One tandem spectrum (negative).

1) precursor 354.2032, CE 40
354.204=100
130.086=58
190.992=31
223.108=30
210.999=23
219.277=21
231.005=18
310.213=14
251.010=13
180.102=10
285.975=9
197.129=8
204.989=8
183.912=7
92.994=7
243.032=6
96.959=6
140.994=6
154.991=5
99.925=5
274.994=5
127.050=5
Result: Ion C17H28N3O5-, likely [M-H]- of C17H29N3O5; structure open. Retention 5.9 min.

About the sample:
Organism: Edwardsiella tarda
MS platform: Agilent 6470A
Medium: M9 minimal medium
Time: 5 h
Strain: ATCC 15947
Material: Bacterial cells
Treatment: exogenous L-arginine
Run details: sample source: Wild-type
Data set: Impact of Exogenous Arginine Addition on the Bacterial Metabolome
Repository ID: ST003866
